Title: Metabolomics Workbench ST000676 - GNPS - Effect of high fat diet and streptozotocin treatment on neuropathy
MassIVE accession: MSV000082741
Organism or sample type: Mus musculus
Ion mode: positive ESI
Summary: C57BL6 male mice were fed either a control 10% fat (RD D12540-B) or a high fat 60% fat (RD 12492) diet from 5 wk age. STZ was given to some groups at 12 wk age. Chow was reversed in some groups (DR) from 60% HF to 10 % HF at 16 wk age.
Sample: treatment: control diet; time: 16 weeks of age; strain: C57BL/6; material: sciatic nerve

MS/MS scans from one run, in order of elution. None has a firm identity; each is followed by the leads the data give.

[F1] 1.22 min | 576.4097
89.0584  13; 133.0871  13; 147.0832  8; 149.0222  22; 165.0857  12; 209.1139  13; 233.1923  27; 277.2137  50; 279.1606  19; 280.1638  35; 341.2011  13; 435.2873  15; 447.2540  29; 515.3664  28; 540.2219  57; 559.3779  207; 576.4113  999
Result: Ion formula C30H58NO9+; adduct and structure open. This scan alone may not settle the call.

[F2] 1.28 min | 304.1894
69.0693  129 [C5H9+]; 91.0554  272; 104.9881  153; 107.0477  381; 111.1151  285; 113.0601  485 [C6H9O2+]; 135.0792  999 [C9H11O+]; 175.0197  228; 193.1224  310 [C12H17O2+]; 199.1685  396 [C12H23O2+]; 212.2337  265; 262.9773  112; 269.1371  141; 287.1405  150; 287.1639  585 [C18H23O3+]; 287.2104  209; 287.2223  192; 304.1875  901 [C18H26NO3+ precursor]
Result: Best ion formula, uncertain: C18H26NO3+. (p = 0.59).
Candidates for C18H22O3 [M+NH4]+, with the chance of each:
  4-[2-[4-(2-hydroxypropoxy)phenyl]propan-2-yl]phenol, CC(O)COc1ccc(C(C)(C)c2ccc(O)cc2)cc1 0.18
  none of these 0.82

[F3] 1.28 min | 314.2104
91.0539  40 [C7H7+]; 119.0858  999 [C9H11+]; 249.1638  114 [C19H21+]; 261.1651  65; 279.1758  196; 279.2329  84; 297.2428  75; 314.2119  249 [C20H28NO2+ precursor]
Result: Best ion formula, uncertain: C20H28NO2+. This scan alone may not settle the call. (p = 0.80)

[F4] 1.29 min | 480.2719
339.2518  999 [C20H35O4+]; 463.2220  69; 480.2733  559 [C22H43NO8P+ precursor]
Result: Ion formula C22H43NO8P+; adduct and structure open. Class: Glycerophospholipids. This scan alone may not settle the call. (p = 0.94)

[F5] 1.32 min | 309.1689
99.0452  62; 105.0689  53 [C8H9+]; 117.0685  42; 131.0805  95; 133.0642  999 [C9H9O+]; 141.0919  101; 144.0905  41; 159.0793  55 [C11H11O+]; 159.1160  136 [C12H15+]; 187.1144  108; 193.1202  50; 201.0863  72; 231.1001  790 [C14H15O3+]; 249.1081  423; 281.2082  101; 292.2563  167; 309.1661  385 [C17H25O5+ precursor]
Result: Best ion formula, uncertain: C17H25O5+. This scan alone may not settle the call. (p = 0.70)

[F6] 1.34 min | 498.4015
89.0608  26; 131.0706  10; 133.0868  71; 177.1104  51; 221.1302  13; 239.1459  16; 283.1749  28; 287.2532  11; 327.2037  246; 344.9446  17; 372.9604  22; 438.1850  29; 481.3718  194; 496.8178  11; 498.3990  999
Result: Best ion formula, uncertain: C25H56NO8+. This scan alone may not settle the call.

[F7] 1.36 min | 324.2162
149.0220  785 [C8H5O3+]; 205.0845  313; 279.0930  59; 279.1586  569 [C16H23O4+]; 307.2248  34; 307.2605  54; 324.2163  999 [C18H30NO4+ precursor]
Result: Ion formula C18H30NO4+; adduct and structure open. This scan alone may not settle the call. (p = 0.96)

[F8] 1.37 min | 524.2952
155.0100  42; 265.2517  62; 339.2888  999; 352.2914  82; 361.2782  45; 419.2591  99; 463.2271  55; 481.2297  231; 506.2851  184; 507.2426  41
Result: Losses from the precursor: H2O to 506.2851. Formula: undetermined. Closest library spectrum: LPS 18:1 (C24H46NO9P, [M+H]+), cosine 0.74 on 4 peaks; too weak to name it.
